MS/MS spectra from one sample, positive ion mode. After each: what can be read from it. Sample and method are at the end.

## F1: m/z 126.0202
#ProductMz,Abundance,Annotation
126.0216,100,precursor
108.0109,63,C2H6NO2S+ loss of H2O
83.0853,40,
55.0543,18,
84.9594,5,
84.0440,5,
98.0602,4,
87.9928,4,
108.9955,4,C2H5O3S+ loss of NH3
ID: Likely formula C2H7NO3S ([M+H]+, ion C2H8NO3S+). Estimated probability 0.88. Retention time: 4.9 min.
Chance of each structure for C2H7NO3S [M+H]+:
  Taurine, NCCS(=O)(=O)O: 25%
  other: 75%

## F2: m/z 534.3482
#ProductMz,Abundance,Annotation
534.3472,100,precursor
59.0492,49,C3H7O+
89.0594,40,C4H9O2+
103.0751,24,C5H11O2+ (*CCOCCOC)
517.3170,18,
133.0851,12,C6H13O3+
70.0650,4,
87.0439,4,C4H7O2+
147.1012,3,C7H15O3+ (*CCOCCOCCOC)
177.1123,3,C8H17O4+
490.0910,2,
453.4680,2,
474.3971,2,
371.9178,2,
ID: Likely COCCOCCOCCOCCOCCOCCOCCOCCOCCOCCOCCO (C23H48O12, [M+NH4]+). Estimated probability 0.71. Retention time: 4.5 min.
Chance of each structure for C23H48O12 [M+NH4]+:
  COCCOCCOCCOCCOCCOCCOCCOCCOCCOCCOCCO: 71%
  other: 29%

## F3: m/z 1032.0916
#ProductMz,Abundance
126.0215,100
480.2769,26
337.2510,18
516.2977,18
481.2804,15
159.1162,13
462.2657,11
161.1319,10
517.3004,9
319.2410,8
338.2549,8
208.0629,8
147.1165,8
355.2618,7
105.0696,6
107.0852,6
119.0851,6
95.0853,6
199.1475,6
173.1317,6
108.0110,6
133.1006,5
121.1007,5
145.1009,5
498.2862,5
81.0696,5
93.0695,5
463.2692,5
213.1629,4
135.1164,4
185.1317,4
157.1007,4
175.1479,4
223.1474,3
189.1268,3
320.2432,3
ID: Low-mass fragments fit 173.1317 C13H17+, 161.1319 C12H17+, 159.1162 C12H15+, 147.1165 C11H15+, 145.1009 C11H13+, 133.1006 C10H13+, 121.1007 C9H13+, 119.0851 C9H11+, 107.0852 C8H11+, 105.0696 C8H9+, 95.0853 C7H11+, 81.0696 C6H9+. Retention time: 4.8 min.

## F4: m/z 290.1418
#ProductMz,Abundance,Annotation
290.1409,100,precursor
109.1006,20,C8H13+ loss of C5H11NO4S
154.1220,13,C9H16NO+ loss of C4H8O3S
244.1373,12,
86.0057,11,C3H4NS+
212.1094,11,C11H18NOS+ loss of C2H6O3
67.0541,10,C5H7+
273.1163,10,
58.9949,10,C2H3S+
81.0699,10,C6H9+
151.0574,9,C9H11S+ loss of C4H13NO4
93.0697,9,C7H9+ loss of C6H15NO4S
107.0853,8,C8H11+ loss of C5H13NO4S
56.0496,7,C3H6N+
97.0105,6,C5H5S+ loss of C8H19NO4
119.0842,5,C9H11+ loss of C4H13NO4S
ID: Best ion formula, uncertain: C13H24NO4S+. Estimated probability 0.76. Retention time: 4.7 min.

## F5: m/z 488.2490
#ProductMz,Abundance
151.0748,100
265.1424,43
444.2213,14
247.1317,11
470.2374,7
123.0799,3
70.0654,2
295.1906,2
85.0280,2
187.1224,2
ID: Candidate ion formulas, none certain: C23H38NO10+ (86% of fragment height); C24H42NO5S2+ (86% of fragment height). If C23H38NO10+: fragments: 470.2374 C23H36NO9+, 444.2213 C21H34NO9+, 265.1424 C15H21O4+, 247.1317 C15H19O3+, 151.0748 C9H11O2+. Retention time: 4.6 min.

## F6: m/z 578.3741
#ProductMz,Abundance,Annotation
578.3732,100,precursor
59.0492,59,C3H7O+
89.0594,43,C4H9O2+
103.0750,30,C5H11O2+ (*CCOCCOC)
561.3475,13,C25H53O13+ loss of NH3
133.0856,10,C6H13O3+
147.1008,4,C7H15O3+ (*CCOCCOCCOC)
87.0438,4,C4H7O2+
543.0709,3,
263.1806,2,
417.4300,2,
142.1507,2,
70.0650,2,
70.0461,2,
ID: Likely COCCOCCOCCOCCOCCOCCOCCOCCOCCOCCOCCOCCO (C25H52O13, [M+NH4]+). Estimated probability 0.71. Retention time: 4.6 min.
Chance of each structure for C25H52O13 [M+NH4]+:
  COCCOCCOCCOCCOCCOCCOCCOCCOCCOCCOCCOCCO: 71%
  other: 29%

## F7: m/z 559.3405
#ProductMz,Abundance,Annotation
559.3383,100,precursor
480.2766,84,C26H42NO5S+ loss of C2H9NO2
126.0215,74,C2H8NO3S+
516.2979,60,C26H46NO7S+ loss of C2H5N
72.0806,30,C4H10N+
462.2665,22,C26H40NO4S+ loss of C2H11NO3
498.2867,18,C26H44NO6S+ loss of C2H7NO
337.2522,13,C16H37N2O3S+
319.2423,12,
514.3221,11,
284.1594,11,C19H24S+•
159.1165,10,C12H15+
383.2273,9,
185.0912,8,C8H13N2O3+
161.1320,7,C12H17+
119.0848,7,C9H11+
147.1153,6,
256.1635,6,
107.0854,5,C8H11+
133.1007,5,C10H13+
95.0854,5,C7H11+
81.0695,4,C6H9+
272.3425,4,
473.1118,4,
85.0644,4,C5H9O+
208.0639,4,C7H14NO4S+
121.1001,4,C9H13+
93.0697,4,C7H9+
ID: Best ion formula, uncertain: C28H51N2O7S+. Estimated probability 0.79. Retention time: 4.8 min.

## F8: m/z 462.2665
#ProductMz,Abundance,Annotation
462.2659,100,precursor
126.0216,35,C2H8NO3S+
159.1164,11,C12H15+
337.2508,10,C24H33O+ loss of C2H7NO3S
161.1319,10,C12H17+
147.1164,8,C11H15+
105.0696,8,C8H9+
199.1473,7,C15H19+
119.0852,6,C9H11+
133.1009,6,C10H13+
145.1006,6,C11H13+
208.0631,6,C7H14NO4S+
81.0697,5,C6H9+
213.1628,5,C16H21+
95.0852,5,C7H11+
319.2402,5,C24H31+ loss of C2H9NO4S
93.0697,5,C7H9+
185.1318,5,C14H17+
131.0851,4,C10H11+
173.1323,4,C13H17+
157.1004,4,C12H13+
171.1162,4,C13H15+
121.1009,4,C9H13+
107.0851,4,C8H11+
175.1477,3,C13H19+
67.0540,3,C5H7+
143.0852,3,C11H11+
209.1320,3,C16H17+
189.1272,3,C13H17O+
135.1164,3,C10H15+
55.0543,3,C4H7+
223.1473,2,C17H19+
91.0538,2,C7H7+
227.1787,2,C17H23+
109.1009,2,C8H13+
241.1947,2,C18H25+
ID: Best ion formula, uncertain: C26H40NO4S+. May be an in-source fragment. Estimated probability 0.64. Retention time: 4.9 min.

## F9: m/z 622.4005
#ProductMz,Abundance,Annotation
622.4000,100,precursor
59.0493,49,C3H7O+
89.0595,36,C4H9O2+
103.0751,25,C5H11O2+
133.0855,15,C6H13O3+
605.3730,10,C27H57O14+ loss of NH3
70.0649,8,
87.0440,5,C4H7O2+
86.0960,4,
177.1125,4,C8H17O4+
559.7390,4,
147.1009,4,C7H15O3+
72.0807,3,
589.2761,3,
ID: Tentatively COCCOCCOCCOCCOCCOCCOCCOCCOCCOCCOCCOCCOCCO (C27H56O14, [M+NH4]+). Estimated probability 0.63. Retention time: 4.7 min.
Chance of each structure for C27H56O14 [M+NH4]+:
  COCCOCCOCCOCCOCCOCCOCCOCCOCCOCCOCCOCCOCCO: 63%
  other: 37%

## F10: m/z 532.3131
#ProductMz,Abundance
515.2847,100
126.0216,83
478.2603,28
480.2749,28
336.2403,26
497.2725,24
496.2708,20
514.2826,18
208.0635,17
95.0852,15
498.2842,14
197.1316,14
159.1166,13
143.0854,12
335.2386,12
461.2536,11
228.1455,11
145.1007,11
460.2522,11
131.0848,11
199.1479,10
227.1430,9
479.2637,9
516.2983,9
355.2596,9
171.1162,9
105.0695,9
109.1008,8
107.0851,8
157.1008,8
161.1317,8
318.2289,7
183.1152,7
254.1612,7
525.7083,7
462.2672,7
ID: Likely formula C26H43NO7S ([M+NH4]+, ion C26H47N2O7S+). Class: Steroids and steroid derivatives. The selected precursor is its M+1 isotope peak. Estimated probability 0.86. Retention time: 5.0 min.

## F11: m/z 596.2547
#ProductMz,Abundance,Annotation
498.2874,100,C26H44NO6S+ loss of H2O4S
480.2763,95,
462.2658,83,
126.0214,80,C2H8NO3S+
337.2519,33,C24H33O+
209.1324,24,C16H17+
227.1429,21,C16H19O+
319.2417,20,C24H31+
199.1473,17,C15H19+
157.1004,16,C12H13+
213.1632,13,C16H21+
145.1006,13,C11H13+
159.1163,12,C12H15+
119.0851,12,C9H11+
81.0696,12,C6H9+
95.0853,11,C7H11+
208.0630,11,C7H14NO4S+
105.0695,11,C8H9+
227.1781,10,C17H23+
241.1949,10,C18H25+
109.1009,9,C8H13+
93.0695,9,C7H9+
185.1317,8,C14H17+
171.1158,8,C13H15+
143.0851,7,C11H11+
107.0855,7,C8H11+
211.1480,7,C16H19+
147.1167,7,C11H15+
131.0852,6,C10H11+
225.1625,6,C17H21+
183.1163,6,C14H15+
197.1319,6,C15H17+
133.1006,6,C10H13+
169.0994,6,
241.1564,5,
79.0540,5,C6H7+
ID: [M+H]+ of C26H45NO10S2; a weak lead is 3-Sulfocholyltaurine, CC(CCC(=O)NCCS(=O)(=O)O)C1CCC2C3C(O)CC4CC(OS(=O)(=O)O)CCC4(C)C3CC(O)C12C or something close to it. Estimated probability 0.51. Retention time: 4.8 min.
Chance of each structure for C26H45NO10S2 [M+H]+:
  3-Sulfocholyltaurine, CC(CCC(=O)NCCS(=O)(=O)O)C1CCC2C3C(O)CC4CC(OS(=O)(=O)O)CCC4(C)C3CC(O)C12C: 32%
  CC(CCC(=O)NCCS(=O)(=O)O)C1CCC2C3C(OS(=O)(=O)O)CC4CC(O)CCC4(C)C3CC(O)C12C: 7%
  CC(CCC(=O)NCCS(=O)(=O)O)C1CCC2C3C(OS(=O)(=O)O)C(O)C4CC(O)CCC4(C)C3CCC12C: 3%
  other: 58%

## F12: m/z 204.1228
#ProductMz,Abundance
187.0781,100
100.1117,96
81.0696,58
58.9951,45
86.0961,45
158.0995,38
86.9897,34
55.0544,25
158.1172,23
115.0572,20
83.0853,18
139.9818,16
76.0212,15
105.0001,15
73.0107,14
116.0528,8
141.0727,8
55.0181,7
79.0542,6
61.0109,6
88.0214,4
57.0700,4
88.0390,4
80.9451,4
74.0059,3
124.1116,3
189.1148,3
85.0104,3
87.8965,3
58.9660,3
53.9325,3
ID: Best ion formula, uncertain: C9H18NO4+. Retention time: 4.3 min.

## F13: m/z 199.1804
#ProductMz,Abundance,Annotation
74.0963,100,C4H12N+ loss of C7H11NO
199.1806,39,precursor
100.0755,29,C5H10NO+ loss of C6H13N
93.0697,16,C7H9+ loss of C4H14N2O
83.0854,13,C6H11+ loss of C5H12N2O
181.1218,12,
135.1166,11,C10H15+ loss of CH8N2O
69.0699,11,C5H9+ loss of C6H14N2O
55.0544,9,C4H7+ loss of C7H16N2O
121.1012,9,C9H13+ loss of C2H10N2O
72.0444,8,C3H6NO+ loss of C8H17N
107.0854,8,C8H11+ loss of C3H12N2O
153.1269,8,C10H17O+ loss of CH6N2
81.0698,7,C6H9+ loss of C5H14N2O
163.1110,7,
145.1006,7,
135.0803,5,
57.0700,5,C4H9+ loss of C7H14N2O
95.0855,5,C7H11+ loss of C4H12N2O
153.0909,5,
67.0543,5,C5H7+ loss of C6H16N2O
139.0755,5,
106.9921,5,
79.0541,5,C6H7+ loss of C5H16N2O
71.0490,4,C4H7O+ loss of C7H16N2
163.0743,4,
119.0852,4,
158.0023,4,
147.8361,4,
107.0029,3,
125.0024,3,
105.9937,3,
163.1466,3,
ID: Best ion formula, uncertain: C11H23N2O+. Estimated probability 0.53. Retention time: 4.2 min.
Chance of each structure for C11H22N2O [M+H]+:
  3-cyclohexyl-1,1-diethylurea, CCN(CC)C(=O)NC1CCCCC1: 20%
  1-butyl-3-cyclohexylurea, CCCCNC(=O)NC1CCCCC1: 7%
  other: 73%

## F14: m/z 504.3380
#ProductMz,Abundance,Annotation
504.3371,100,precursor
70.0649,39,
89.0593,22,C4H9O2+
86.0963,19,
459.2794,13,C20H43O11+ loss of C2H7N
465.7762,10,
84.0804,9,
72.0807,9,
129.1023,9,
356.2018,7,
361.8180,7,
155.0812,6,
146.8093,6,
298.8471,6,
93.0250,6,
126.0549,6,
85.9150,6,
ID: Composition C22H50NO11+; not identified further. Class: Organooxygen compounds. This scan alone may not settle the call. Estimated probability 0.92. Retention time: 4.1 min.

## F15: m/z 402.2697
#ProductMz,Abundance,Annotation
59.0492,100,C3H7O+
402.2686,90,precursor
385.2416,78,C17H37O9+ loss of NH3
103.0751,61,C5H11O2+
89.0595,61,C4H9O2+
133.0856,21,C6H13O3+
147.1011,16,C7H15O3+
86.0962,8,
217.7560,7,
151.0740,6,C9H11O2+
70.0649,5,
229.1218,5,
84.0442,5,
131.0693,5,C6H11O3+
ID: Tentatively COCCOCCOCCOCCOCCOCCOCCOCCO (C17H36O9, [M+NH4]+). Estimated probability 0.69. Retention time: 4.2 min.
Chance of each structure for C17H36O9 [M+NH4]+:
  COCCOCCOCCOCCOCCOCCOCCOCCO: 69%
  other: 31%

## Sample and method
Source: Mus musculus
Mass spectrometer: Q Exactive
Title: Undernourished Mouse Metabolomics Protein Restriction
